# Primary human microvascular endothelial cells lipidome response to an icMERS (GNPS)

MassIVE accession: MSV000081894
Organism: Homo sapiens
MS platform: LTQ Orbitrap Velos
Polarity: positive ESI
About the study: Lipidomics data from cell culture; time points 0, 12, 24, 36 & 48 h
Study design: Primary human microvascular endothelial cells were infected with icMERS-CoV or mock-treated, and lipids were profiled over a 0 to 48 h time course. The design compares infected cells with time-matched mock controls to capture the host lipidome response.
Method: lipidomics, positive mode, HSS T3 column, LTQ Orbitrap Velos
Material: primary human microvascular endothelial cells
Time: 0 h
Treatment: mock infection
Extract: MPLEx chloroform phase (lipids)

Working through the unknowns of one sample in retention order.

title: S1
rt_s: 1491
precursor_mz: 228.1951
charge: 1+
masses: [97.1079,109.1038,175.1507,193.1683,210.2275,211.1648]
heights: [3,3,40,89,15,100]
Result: Composition C13H26NO2+; not identified further. A better scan would help confirm this. Some main peaks are unassigned, so the spectrum may be mixed.

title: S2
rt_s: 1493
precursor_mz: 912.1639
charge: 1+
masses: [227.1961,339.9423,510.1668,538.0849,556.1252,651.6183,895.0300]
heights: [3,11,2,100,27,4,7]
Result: Tentatively 3-Hydroxy-3-methylglutaryl-CoA, CC(O)(CC(=O)O)CC(=O)SCCNC(=O)CCNC(=O)C(O)C(C)(C)COP(=O)(O)OP(=O)(O)OCC1OC(n2cnc3c(N)ncnc32)C(O)C1OP(=O)(O)O or a related isomer (C27H44N7O20P3S, [M+H]+). A better scan would help confirm this. (p = 0.55).
Chance of each structure for C27H44N7O20P3S [M+H]+: 3-Hydroxy-3-methylglutaryl-CoA, CC(O)(CC(=O)O)CC(=O)SCCNC(=O)CCNC(=O)C(O)C(C)(C)COP(=O)(O)OP(=O)(O)OCC1OC(n2cnc3c(N)ncnc32)C(O)C1OP(=O)(O)O (0.24); 3-Hydroxyadipyl-CoA, CC(C)(COP(=O)(O)OP(=O)(O)OCC1OC(n2cnc3c(N)ncnc32)C(O)C1OP(=O)(O)O)C(O)C(=O)NCCC(=O)NCCSC(=O)CC(O)CCC(=O)O (0.05); something else (0.71)

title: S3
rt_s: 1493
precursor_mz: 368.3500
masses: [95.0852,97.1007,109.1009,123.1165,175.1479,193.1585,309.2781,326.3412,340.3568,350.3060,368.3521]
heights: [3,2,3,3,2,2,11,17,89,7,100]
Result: Best ion formula, uncertain: C23H46NO2+. (p = 0.81).
Annotated peaks: 309.2781 = C20H37O2+ (loss of C3H9N); 326.3412 = C21H44NO+ (loss of C2H2O); 340.3568 = C22H46NO+ (loss of CO); 368.3521 = C23H46NO2+ (precursor)

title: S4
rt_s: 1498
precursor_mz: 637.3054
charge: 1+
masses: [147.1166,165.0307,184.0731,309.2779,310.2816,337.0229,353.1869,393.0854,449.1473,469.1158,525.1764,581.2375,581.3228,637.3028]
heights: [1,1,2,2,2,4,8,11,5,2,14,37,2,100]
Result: Best ion formula, uncertain: C33H51O8P2+. A better scan would help confirm this. (p = 0.71).
Annotated peaks: 147.1166 = C11H15+; 309.2779 = C20H37O2+; 337.0229 = C11H15O8P2+; 353.1869 = C19H30O4P+; 393.0854 = C15H23O8P2+; 449.1473 = C19H31O8P2+ (loss of C14H20); 469.1158 = C21H27O8P2+ (loss of C12H24); 525.1764 = C25H35O8P2+ (loss of C8H16); 637.3028 = C33H51O8P2+ (precursor)

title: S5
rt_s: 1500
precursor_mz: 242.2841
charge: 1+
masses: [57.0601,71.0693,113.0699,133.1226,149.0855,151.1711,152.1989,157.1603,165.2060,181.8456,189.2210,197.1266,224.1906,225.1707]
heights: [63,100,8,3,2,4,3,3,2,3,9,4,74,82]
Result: Best ion formula, uncertain: C16H36N+. A better scan would help confirm this. Some main peaks are unassigned, so the spectrum may be mixed.

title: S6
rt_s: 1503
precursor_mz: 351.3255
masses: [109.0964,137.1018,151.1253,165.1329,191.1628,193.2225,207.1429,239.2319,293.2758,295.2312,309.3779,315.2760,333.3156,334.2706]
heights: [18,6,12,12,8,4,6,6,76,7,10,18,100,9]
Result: Best ion formula, uncertain: C23H43O2+. Some main peaks are unassigned, so the spectrum may be mixed.

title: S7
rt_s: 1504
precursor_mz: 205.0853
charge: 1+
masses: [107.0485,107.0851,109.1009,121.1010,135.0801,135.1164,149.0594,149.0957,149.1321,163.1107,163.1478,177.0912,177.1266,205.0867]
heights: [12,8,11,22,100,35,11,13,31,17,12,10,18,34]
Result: Best ion formula, uncertain: C12H13O3+. (p = 0.71).
Annotated peaks: 107.0485 = C7H7O+ (loss of C5H6O2); 107.0851 = C8H11+ (loss of C4H2O3); 121.1010 = C9H13+ (loss of C3O3); 135.0801 = C9H11O+ (loss of C3H2O2); 149.0594 = C9H9O2+ (loss of C3H4O); 149.0957 = C10H13O+ (loss of C2O2); 177.0912 = C11H13O2+ (loss of CO); 205.0867 = C12H13O3+ (precursor)

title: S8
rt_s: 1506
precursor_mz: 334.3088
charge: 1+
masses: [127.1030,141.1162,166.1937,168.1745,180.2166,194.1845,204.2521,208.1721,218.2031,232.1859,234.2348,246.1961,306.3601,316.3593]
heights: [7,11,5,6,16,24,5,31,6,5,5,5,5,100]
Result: Composition C22H40NO+; not identified further. A better scan would help confirm this. Some main peaks are unassigned, so the spectrum may be mixed.

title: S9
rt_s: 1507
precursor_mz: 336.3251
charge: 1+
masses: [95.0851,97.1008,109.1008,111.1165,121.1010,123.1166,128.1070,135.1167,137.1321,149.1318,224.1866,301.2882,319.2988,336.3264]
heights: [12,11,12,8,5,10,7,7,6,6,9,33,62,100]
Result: Composition C22H42NO+; not identified further. (p = 0.99).
Annotated peaks: 95.0851 = C7H11+; 97.1008 = C7H13+; 109.1008 = C8H13+; 111.1165 = C8H15+; 121.1010 = C9H13+; 123.1166 = C9H15+; 128.1070 = C7H14NO+; 135.1167 = C10H15+; 137.1321 = C10H17+ (loss of C12H25NO); 149.1318 = C11H17+ (loss of C11H25NO); 301.2882 = C22H37+ (loss of H2O + NH3); 319.2988 = C22H39O+ (loss of NH3); 336.3264 = C22H42NO+ (precursor)

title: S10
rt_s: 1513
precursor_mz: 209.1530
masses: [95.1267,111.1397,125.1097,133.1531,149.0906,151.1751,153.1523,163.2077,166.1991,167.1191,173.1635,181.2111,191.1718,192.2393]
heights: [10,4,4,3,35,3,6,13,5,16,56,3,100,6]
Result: Composition C13H21O2+; not identified further. A better scan would help confirm this. Some main peaks are unassigned, so the spectrum may be mixed.

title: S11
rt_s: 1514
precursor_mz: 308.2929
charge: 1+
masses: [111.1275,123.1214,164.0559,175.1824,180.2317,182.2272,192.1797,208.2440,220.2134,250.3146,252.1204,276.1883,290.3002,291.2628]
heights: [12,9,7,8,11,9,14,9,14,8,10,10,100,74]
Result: Composition C20H38NO+; not identified further. A better scan would help confirm this. Some main peaks are unassigned, so the spectrum may be mixed.

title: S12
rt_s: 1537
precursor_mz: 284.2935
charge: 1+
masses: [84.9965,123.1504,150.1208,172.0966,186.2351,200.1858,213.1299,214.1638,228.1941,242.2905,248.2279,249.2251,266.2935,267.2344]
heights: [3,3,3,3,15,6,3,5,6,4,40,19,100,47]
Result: Best ion formula, uncertain: C18H38NO+.

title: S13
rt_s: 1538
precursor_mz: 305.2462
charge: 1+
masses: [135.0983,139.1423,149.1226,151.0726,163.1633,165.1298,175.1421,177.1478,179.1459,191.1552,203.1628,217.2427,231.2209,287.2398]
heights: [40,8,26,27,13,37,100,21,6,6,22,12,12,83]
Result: Best ion formula, uncertain: C20H33O2+. Some main peaks are unassigned, so the spectrum may be mixed.

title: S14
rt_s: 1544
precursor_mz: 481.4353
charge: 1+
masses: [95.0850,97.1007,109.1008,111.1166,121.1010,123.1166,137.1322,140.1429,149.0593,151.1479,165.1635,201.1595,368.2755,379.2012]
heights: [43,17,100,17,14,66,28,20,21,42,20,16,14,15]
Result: Ranked ion formulas (unconfirmed): C29H57N2O3+, score 0.59. Top candidate: [M+H]+ of C29H56N2O3. Assuming C29H57N2O3+: assigned ions: 201.1595 C10H21N2O2+, 165.1635 C12H21+, 151.1479 C11H19+, 149.0593 C9H9O2+, 140.1429 C9H18N+, 137.1322 C10H17+, 123.1166 C9H15+, 121.1010 C9H13+, 111.1166 C8H15+, 109.1008 C8H13+, 97.1007 C7H13+, 95.0850 C7H11+.

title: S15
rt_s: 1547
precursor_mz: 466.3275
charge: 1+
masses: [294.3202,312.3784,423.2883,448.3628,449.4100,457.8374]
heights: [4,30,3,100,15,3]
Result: Composition C23H49NO6P+; not identified further. A better scan would help confirm this. Some main peaks are unassigned, so the spectrum may be mixed.

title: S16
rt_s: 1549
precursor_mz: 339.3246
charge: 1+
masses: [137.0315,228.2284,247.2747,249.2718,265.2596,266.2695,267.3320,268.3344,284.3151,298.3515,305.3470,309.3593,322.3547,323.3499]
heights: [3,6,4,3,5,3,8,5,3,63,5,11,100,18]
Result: Best ion formula, uncertain: C22H43O2+. Some main peaks are unassigned, so the spectrum may be mixed.

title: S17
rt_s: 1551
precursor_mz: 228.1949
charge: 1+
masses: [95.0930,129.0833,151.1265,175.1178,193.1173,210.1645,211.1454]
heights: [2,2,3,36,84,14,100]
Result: Composition C13H26NO2+; not identified further. A better scan would help confirm this. Some main peaks are unassigned, so the spectrum may be mixed.

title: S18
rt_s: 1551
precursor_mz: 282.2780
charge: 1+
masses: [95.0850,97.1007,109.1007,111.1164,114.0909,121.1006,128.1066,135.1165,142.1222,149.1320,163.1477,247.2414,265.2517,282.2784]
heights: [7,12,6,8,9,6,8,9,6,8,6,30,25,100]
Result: A weak lead: FA 18:1 amide, C18H35NO, [M+H]+. (p = 0.53).
Annotated peaks: 95.0850 = C7H11+ (loss of C11H25NO); 97.1007 = C7H13+ (loss of C11H23NO); 109.1007 = C8H13+ (loss of C10H23NO); 111.1164 = C8H15+ (loss of C10H21NO); 114.0909 = C6H12NO+ (loss of C12H24); 121.1006 = C9H13+ (loss of C9H23NO); 128.1066 = C7H14NO+ (loss of C11H22); 135.1165 = C10H15+ (loss of C8H21NO); 142.1222 = C8H16NO+ (loss of C10H20); 149.1320 = C11H17+ (loss of C7H19NO); 247.2414 = C18H31+ (loss of H2O + NH3); 265.2517 = C18H33O+ (loss of NH3); 282.2784 = C18H36NO+ (precursor)

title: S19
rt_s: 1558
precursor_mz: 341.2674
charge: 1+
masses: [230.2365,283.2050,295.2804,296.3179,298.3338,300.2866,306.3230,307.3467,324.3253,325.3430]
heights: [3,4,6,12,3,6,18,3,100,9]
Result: Best ion formula, uncertain: C20H37O4+. Another ion of the same compound would help confirm this. Some main peaks are unassigned, so the spectrum may be mixed.

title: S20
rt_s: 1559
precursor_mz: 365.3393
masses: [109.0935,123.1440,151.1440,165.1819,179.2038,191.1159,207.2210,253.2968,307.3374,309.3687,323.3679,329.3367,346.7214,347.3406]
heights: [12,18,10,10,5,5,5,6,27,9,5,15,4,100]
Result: Composition C24H45O2+; not identified further. A better scan would help confirm this. Some main peaks are unassigned, so the spectrum may be mixed.

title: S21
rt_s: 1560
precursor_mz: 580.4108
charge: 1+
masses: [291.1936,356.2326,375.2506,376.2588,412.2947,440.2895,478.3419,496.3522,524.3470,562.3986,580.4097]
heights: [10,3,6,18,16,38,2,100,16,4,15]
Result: Best ion formula, uncertain: C35H54N3O4+. (p = 0.64).
Annotated peaks: 376.2588 = C21H34N3O3+; 412.2947 = C25H38N3O2+ (loss of C10H16O2); 440.2895 = C26H38N3O3+ (loss of C9H16O); 496.3522 = C30H46N3O3+ (loss of C5H8O); 524.3470 = C31H46N3O4+ (loss of C4H8); 580.4097 = C35H54N3O4+ (precursor)

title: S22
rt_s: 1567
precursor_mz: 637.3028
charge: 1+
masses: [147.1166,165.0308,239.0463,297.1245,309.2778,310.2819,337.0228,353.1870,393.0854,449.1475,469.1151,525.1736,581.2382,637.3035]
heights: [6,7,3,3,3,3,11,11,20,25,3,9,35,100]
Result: Best ion formula, uncertain: C33H51O8P2+. (p = 0.61).
Annotated peaks: 147.1166 = C11H15+; 165.0308 = C5H10O4P+; 239.0463 = C11H12O4P+; 297.1245 = C15H22O4P+; 309.2778 = C20H37O2+; 337.0228 = C11H15O8P2+; 353.1870 = C19H30O4P+; 393.0854 = C15H23O8P2+; 449.1475 = C19H31O8P2+ (loss of C14H20); 469.1151 = C21H27O8P2+ (loss of C12H24); 581.2382 = C29H43O8P2+ (loss of C4H8); 637.3035 = C33H51O8P2+ (precursor)
Chance of each structure for C33H50O8P2 [M+H]+: CC(C)(C)c1ccc(OP2(=O)OCC3(CO2)COP(=O)(Oc2ccc(C(C)(C)C)cc2C(C)(C)C)OC3)c(C(C)(C)C)c1 (0.41); something else (0.59)

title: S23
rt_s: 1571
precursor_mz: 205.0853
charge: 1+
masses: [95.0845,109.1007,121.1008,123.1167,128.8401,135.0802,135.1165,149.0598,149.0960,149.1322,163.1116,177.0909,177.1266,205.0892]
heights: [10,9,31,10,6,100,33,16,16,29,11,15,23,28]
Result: Best ion formula, uncertain: C12H13O3+. (p = 0.71).
Annotated peaks: 121.1008 = C9H13+ (loss of C3O3); 135.0802 = C9H11O+ (loss of C3H2O2); 149.0598 = C9H9O2+ (loss of C3H4O); 149.0960 = C10H13O+ (loss of C2O2); 177.0909 = C11H13O2+ (loss of CO)

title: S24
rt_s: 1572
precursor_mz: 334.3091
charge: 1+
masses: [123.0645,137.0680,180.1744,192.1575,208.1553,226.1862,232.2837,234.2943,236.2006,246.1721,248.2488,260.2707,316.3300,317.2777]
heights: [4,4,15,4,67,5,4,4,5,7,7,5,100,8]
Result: Best ion formula, uncertain: C22H40NO+. Some main peaks are unassigned, so the spectrum may be mixed.

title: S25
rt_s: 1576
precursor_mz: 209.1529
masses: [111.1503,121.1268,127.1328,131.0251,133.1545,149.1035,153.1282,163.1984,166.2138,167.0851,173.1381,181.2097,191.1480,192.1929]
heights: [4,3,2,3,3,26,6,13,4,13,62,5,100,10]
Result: Composition C13H21O2+; not identified further. A better scan would help confirm this. Some main peaks are unassigned, so the spectrum may be mixed.

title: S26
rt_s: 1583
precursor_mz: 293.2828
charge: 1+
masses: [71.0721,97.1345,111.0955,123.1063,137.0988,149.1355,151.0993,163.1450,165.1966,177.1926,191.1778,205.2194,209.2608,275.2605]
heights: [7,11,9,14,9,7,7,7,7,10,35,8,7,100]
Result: Composition C20H37O+; not identified further. A better scan would help confirm this. Some main peaks are unassigned, so the spectrum may be mixed.

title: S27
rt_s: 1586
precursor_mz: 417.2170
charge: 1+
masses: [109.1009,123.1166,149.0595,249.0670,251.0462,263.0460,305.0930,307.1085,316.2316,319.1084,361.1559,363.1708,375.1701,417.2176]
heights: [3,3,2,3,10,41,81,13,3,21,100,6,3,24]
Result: Precursor loses C4H8 to 361.1559. Ranked ion formulas (unconfirmed): C24H34O4P+, score 0.36.

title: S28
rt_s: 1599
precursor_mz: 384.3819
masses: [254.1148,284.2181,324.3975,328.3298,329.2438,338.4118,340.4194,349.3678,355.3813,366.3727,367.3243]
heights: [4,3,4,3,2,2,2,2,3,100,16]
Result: Best ion formula, uncertain: C24H50NO2+. Another ion of the same compound would help confirm this. (p = 0.58).
Annotated peaks: 366.3727 = C24H48NO+ (loss of H2O)

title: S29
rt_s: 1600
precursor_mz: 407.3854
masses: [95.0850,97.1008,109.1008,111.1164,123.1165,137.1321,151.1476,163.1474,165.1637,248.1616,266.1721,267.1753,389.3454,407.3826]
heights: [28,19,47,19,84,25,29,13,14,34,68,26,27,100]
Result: Low-mass fragments fit 165.1637 C12H21+, 163.1474 C12H19+, 151.1476 C11H19+, 137.1321 C10H17+, 123.1165 C9H15+, 111.1164 C8H15+, 109.1008 C8H13+, 97.1008 C7H13+, 95.0850 C7H11+.
